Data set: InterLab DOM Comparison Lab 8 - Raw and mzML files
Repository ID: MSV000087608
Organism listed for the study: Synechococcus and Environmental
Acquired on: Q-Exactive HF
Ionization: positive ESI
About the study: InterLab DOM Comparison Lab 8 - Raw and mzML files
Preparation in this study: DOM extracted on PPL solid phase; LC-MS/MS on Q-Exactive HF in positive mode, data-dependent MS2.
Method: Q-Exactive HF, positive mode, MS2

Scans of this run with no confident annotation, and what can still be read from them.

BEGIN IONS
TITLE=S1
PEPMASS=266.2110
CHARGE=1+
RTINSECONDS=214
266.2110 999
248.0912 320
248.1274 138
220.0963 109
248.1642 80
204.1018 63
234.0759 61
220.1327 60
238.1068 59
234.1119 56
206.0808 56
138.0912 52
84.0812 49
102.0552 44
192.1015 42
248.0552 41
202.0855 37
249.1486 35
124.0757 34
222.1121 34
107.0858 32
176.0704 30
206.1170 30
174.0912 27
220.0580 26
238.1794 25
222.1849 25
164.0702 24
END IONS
Tentative composition C16H28NO2+. The call may need more than this one scan.

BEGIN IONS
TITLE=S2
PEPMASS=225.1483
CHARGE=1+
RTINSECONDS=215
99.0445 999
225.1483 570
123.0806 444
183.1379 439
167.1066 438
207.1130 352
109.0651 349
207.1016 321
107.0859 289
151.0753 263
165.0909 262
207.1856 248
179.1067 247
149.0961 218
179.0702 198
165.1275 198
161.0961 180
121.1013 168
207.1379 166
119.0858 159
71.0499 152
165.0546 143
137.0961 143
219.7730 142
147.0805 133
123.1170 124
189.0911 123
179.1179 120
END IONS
C13H21O3+; most likely C13H20O3 as [M+H]+. No structure assigned. Estimated probability 0.77.
Assigned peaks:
- 71.0499: C4H7O+ loss of C9H14O2
- 99.0445: C5H7O2+ loss of C8H14O
- 107.0859: C8H11+ loss of C5H10O3
- 109.0651: C7H9O+ loss of C6H12O2
- 119.0858: C9H11+ loss of C4H10O3
- 121.1013: C9H13+ loss of C4H8O3
- 123.0806: C8H11O+ loss of C5H10O2
- 123.1170: C9H15+ loss of C4H6O3
- 137.0961: C9H13O+ loss of C4H8O2
- 147.0805: C10H11O+ loss of C3H10O2
- 149.0961: C10H13O+ loss of C3H8O2
- 151.0753: C9H11O2+ loss of C4H10O
- 161.0961: C11H13O+ loss of C2H8O2
- 165.0909: C10H13O2+ loss of C3H8O
- 165.1275: C11H17O+ loss of C2H4O2
- 167.1066: C10H15O2+ loss of C3H6O
- 179.1067: C11H15O2+ loss of C2H6O
- 183.1379: C11H19O2+ loss of C2H2O
- 207.1379: C13H19O2+ loss of H2O
- 225.1483: precursor

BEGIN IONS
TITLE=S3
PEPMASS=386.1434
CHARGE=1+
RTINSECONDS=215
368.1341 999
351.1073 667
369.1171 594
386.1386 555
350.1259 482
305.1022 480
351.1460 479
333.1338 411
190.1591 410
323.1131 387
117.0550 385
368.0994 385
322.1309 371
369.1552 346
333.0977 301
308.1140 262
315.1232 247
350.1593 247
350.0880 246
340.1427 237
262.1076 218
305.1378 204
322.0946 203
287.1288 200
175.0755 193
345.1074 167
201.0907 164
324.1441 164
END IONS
Precursor loses NH3 to 369.1171, H2O to 368.1341, H2O + NH3 to 351.1073. By mass alone: 117.0550 C5H9O3+. Formula: undetermined. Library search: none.
